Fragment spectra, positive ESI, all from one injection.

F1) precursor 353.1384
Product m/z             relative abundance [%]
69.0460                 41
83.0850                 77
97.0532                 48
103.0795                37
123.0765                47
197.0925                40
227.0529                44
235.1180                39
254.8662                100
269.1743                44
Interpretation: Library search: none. No confident formula. Fragments with one fitting formula: 83.0850 C6H11+. Retention time: 7.4 min.

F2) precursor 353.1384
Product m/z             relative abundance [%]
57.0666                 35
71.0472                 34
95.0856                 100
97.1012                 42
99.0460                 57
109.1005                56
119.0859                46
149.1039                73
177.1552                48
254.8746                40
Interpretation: Best ion formula, uncertain: C21H21O5+. Some main peaks are unassigned, so the spectrum may be mixed. Retention time: 8.3 min.

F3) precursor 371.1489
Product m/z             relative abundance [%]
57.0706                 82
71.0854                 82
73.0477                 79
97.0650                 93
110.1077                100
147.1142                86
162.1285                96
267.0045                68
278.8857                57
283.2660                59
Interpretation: Best ion formula, uncertain: C21H23O6+. This ion alone may not settle the call. Some main peaks are unassigned, so the spectrum may be mixed. Retention time: 8.3 min.

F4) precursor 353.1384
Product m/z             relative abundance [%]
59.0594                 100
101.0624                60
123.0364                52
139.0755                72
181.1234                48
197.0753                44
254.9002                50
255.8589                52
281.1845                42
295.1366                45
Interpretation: Best ion formula, uncertain: C21H21O5+. A better scan would help confirm this. Some main peaks are unassigned, so the spectrum may be mixed. Retention time: 8.2 min.

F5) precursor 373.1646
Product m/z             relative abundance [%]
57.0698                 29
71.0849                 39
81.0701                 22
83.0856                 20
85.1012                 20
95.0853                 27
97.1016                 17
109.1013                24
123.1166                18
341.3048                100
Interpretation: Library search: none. No confident formula. Fragments with one fitting formula: 123.1166 C9H15+, 109.1013 C8H13+, 97.1016 C7H13+, 95.0853 C7H11+, 85.1012 C6H13+, 83.0856 C6H11+, 81.0701 C6H9+, 71.0849 C5H11+, 57.0698 C4H9+. Retention time: 7.7 min.

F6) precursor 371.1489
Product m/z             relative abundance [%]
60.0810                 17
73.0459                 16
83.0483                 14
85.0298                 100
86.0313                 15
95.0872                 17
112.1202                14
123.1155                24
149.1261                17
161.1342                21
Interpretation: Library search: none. No confident formula. Fragments with one fitting formula: 60.0810 C3H10N+. Retention time: 8.4 min.

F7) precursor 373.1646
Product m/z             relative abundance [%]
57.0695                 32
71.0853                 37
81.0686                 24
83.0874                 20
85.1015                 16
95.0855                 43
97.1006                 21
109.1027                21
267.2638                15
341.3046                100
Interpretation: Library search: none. No confident formula. Fragments with one fitting formula: 97.1006 C7H13+, 95.0855 C7H11+, 85.1015 C6H13+, 71.0853 C5H11+, 57.0695 C4H9+. Retention time: 7.9 min.

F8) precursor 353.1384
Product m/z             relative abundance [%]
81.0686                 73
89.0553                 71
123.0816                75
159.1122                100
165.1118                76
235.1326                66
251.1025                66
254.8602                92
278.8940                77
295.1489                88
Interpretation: Best ion formula, uncertain: C21H21O5+. A better scan would help confirm this. Some main peaks are unassigned, so the spectrum may be mixed. Retention time: 8.4 min.

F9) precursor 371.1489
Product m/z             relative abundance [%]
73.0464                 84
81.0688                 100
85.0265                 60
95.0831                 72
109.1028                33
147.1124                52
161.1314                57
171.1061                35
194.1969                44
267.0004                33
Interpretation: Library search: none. No confident formula. Fragments with one fitting formula: 161.1314 C12H17+, 147.1124 C6H15N2O2+. Retention time: 7.6 min.

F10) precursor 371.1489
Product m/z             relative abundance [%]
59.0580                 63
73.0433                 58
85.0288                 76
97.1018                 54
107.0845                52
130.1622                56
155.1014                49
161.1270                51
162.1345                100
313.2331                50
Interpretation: Best ion formula, uncertain: C21H23O6+. This ion alone may not settle the call. Some main peaks are unassigned, so the spectrum may be mixed. Retention time: 8.3 min.

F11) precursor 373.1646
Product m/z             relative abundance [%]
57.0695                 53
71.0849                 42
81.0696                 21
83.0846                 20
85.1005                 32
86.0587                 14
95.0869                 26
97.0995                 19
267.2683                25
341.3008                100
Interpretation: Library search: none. No confident formula. Fragments with one fitting formula: 85.1005 C6H13+, 83.0846 C6H11+, 81.0696 C6H9+, 71.0849 C5H11+, 57.0695 C4H9+. Retention time: 8.2 min.

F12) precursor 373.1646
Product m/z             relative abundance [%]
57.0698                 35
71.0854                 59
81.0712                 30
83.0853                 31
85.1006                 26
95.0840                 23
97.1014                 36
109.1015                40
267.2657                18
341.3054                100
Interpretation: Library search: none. No confident formula. Fragments with one fitting formula: 109.1015 C8H13+, 97.1014 C7H13+, 85.1006 C6H13+, 83.0853 C6H11+, 71.0854 C5H11+, 57.0698 C4H9+. Retention time: 7.5 min.

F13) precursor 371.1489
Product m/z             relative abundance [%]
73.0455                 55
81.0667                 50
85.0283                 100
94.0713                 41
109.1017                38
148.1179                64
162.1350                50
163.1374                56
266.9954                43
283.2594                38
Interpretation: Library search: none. No confident formula. Fragments with one fitting formula: 109.1017 C8H13+, 85.0283 C4H5O2+. Retention time: 7.7 min.

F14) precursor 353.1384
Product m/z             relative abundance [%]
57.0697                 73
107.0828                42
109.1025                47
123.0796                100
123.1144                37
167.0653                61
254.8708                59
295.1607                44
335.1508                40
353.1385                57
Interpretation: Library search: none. No confident formula. Fragments with one fitting formula: 57.0697 C4H9+. Retention time: 8.1 min.

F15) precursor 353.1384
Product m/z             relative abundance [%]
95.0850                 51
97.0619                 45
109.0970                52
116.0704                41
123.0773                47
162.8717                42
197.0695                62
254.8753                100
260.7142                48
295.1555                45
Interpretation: Best ion formula, uncertain: C21H21O5+. A better scan would help confirm this. Some main peaks are unassigned, so the spectrum may be mixed. Retention time: 8.2 min.

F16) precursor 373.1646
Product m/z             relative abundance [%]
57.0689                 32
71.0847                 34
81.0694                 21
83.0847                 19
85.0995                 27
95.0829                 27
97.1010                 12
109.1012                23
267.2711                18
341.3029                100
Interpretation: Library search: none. No confident formula. Fragments with one fitting formula: 109.1012 C8H13+, 97.1010 C7H13+, 83.0847 C6H11+, 81.0694 C6H9+, 71.0847 C5H11+, 57.0689 C4H9+. Retention time: 7.8 min.

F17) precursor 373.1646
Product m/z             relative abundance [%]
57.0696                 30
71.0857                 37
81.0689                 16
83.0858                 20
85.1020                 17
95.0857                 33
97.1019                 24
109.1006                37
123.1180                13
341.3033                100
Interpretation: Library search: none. No confident formula. Fragments with one fitting formula: 109.1006 C8H13+, 97.1019 C7H13+, 95.0857 C7H11+, 85.1020 C6H13+, 83.0858 C6H11+, 81.0689 C6H9+, 71.0857 C5H11+, 57.0696 C4H9+. Retention time: 8.1 min.

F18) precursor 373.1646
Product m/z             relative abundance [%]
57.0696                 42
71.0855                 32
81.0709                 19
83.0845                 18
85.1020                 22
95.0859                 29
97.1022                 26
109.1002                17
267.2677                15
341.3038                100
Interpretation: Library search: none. No confident formula. Fragments with one fitting formula: 109.1002 C8H13+, 95.0859 C7H11+, 85.1020 C6H13+, 83.0845 C6H11+, 71.0855 C5H11+, 57.0696 C4H9+. Retention time: 7.4 min.

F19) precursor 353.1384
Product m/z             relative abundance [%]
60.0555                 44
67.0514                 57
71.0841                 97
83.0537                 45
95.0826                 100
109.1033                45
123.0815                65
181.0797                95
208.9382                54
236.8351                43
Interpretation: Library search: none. No confident formula. Retention time: 8.0 min.

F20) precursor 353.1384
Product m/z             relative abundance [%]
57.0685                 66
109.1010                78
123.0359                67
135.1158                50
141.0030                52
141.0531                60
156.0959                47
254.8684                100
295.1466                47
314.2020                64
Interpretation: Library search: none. No confident formula. Fragments with one fitting formula: 135.1158 C10H15+, 109.1010 C8H13+. Retention time: 7.7 min.

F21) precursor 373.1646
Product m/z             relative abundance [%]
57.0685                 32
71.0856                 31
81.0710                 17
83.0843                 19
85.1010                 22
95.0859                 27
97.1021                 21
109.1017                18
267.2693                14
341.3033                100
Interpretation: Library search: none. No confident formula. Fragments with one fitting formula: 109.1017 C8H13+, 95.0859 C7H11+, 85.1010 C6H13+, 83.0843 C6H11+, 71.0856 C5H11+. Retention time: 7.6 min.

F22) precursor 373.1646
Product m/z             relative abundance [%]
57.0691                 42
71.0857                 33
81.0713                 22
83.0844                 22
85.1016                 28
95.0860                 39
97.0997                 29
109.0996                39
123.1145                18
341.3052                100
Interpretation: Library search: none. No confident formula. Fragments with one fitting formula: 95.0860 C7H11+, 85.1016 C6H13+, 83.0844 C6H11+, 71.0857 C5H11+, 57.0691 C4H9+. Retention time: 8.2 min.

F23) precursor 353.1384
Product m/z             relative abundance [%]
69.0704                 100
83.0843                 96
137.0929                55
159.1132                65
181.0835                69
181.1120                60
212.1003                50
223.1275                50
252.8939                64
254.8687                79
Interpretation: Best ion formula, uncertain: C21H21O5+. A better scan would help confirm this. Some main peaks are unassigned, so the spectrum may be mixed. Retention time: 8.1 min.

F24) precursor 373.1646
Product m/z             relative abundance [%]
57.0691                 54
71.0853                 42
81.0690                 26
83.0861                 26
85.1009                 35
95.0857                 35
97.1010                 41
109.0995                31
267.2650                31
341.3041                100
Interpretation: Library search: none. No confident formula. Fragments with one fitting formula: 97.1010 C7H13+, 95.0857 C7H11+, 85.1009 C6H13+, 83.0861 C6H11+, 81.0690 C6H9+, 71.0853 C5H11+, 57.0691 C4H9+. Retention time: 7.5 min.

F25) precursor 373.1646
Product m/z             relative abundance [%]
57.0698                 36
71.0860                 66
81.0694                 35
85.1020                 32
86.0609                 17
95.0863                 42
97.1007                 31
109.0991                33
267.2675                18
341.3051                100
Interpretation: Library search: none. No confident formula. Fragments with one fitting formula: 97.1007 C7H13+, 81.0694 C6H9+, 71.0860 C5H11+, 57.0698 C4H9+. Retention time: 7.9 min.

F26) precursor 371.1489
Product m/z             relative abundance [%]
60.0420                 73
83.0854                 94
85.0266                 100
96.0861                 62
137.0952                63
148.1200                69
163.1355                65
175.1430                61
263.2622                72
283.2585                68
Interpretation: Best ion formula, uncertain: C21H23O6+. Some main peaks are unassigned, so the spectrum may be mixed. Retention time: 7.7 min.

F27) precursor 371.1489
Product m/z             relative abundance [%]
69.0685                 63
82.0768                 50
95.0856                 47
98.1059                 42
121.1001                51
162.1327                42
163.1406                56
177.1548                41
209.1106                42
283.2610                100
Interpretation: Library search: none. No confident formula. Fragments with one fitting formula: 121.1001 C9H13+, 95.0856 C7H11+. Retention time: 7.9 min.

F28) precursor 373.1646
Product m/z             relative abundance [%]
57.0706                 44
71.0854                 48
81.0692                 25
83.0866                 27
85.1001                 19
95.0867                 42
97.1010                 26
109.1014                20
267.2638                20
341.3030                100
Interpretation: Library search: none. No confident formula. Fragments with one fitting formula: 109.1014 C8H13+, 97.1010 C7H13+, 85.1001 C6H13+, 81.0692 C6H9+, 71.0854 C5H11+, 57.0706 C4H9+. Retention time: 7.8 min.

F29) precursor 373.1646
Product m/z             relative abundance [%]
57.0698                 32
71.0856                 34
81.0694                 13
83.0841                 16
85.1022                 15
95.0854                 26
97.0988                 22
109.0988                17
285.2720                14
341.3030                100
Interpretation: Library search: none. No confident formula. Fragments with one fitting formula: 95.0854 C7H11+, 81.0694 C6H9+, 71.0856 C5H11+, 57.0698 C4H9+. Retention time: 8.3 min.

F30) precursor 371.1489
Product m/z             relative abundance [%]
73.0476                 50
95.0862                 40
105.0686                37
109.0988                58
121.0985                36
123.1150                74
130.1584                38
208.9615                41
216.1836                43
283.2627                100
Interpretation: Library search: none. No confident formula. Fragments with one fitting formula: 130.1584 C8H20N+, 95.0862 C7H11+. Retention time: 7.5 min.

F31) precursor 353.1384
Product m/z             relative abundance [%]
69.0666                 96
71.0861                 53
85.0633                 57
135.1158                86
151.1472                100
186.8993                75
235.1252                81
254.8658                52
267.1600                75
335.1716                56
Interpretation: Best ion formula, uncertain: C21H21O5+. Some main peaks are unassigned, so the spectrum may be mixed. Retention time: 7.8 min.

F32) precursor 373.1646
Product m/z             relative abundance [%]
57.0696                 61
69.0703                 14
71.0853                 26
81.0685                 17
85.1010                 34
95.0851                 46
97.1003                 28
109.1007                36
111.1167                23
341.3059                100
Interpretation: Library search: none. No confident formula. Fragments with one fitting formula: 111.1167 C8H15+, 109.1007 C8H13+, 97.1003 C7H13+, 95.0851 C7H11+, 85.1010 C6H13+, 71.0853 C5H11+, 69.0703 C5H9+, 57.0696 C4H9+. Retention time: 8.1 min.

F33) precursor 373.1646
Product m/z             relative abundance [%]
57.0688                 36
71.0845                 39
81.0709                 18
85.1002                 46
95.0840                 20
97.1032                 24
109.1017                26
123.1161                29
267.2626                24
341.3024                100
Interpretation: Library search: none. No confident formula. Fragments with one fitting formula: 123.1161 C9H15+, 109.1017 C8H13+, 85.1002 C6H13+, 71.0845 C5H11+, 57.0688 C4H9+. Retention time: 8.0 min.

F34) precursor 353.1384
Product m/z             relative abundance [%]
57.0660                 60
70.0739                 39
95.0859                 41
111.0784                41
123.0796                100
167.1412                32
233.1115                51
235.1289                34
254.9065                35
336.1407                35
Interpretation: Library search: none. No confident formula. Fragments with one fitting formula: 95.0859 C7H11+. Retention time: 7.5 min.

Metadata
Organism or sample type: Homo sapiens
Acquired on: 6520 Quadrupole Time-of-Flight LC/MS
Study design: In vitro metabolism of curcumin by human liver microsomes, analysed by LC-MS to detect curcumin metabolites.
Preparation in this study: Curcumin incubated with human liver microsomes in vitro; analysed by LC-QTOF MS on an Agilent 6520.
Sample: treatment: curcumin; material: human liver microsomes; setting: in vitro incubation
Title: curcumin metabolite by human liver microsomes in vitro
Keywords: curcumin, metabolite
Repository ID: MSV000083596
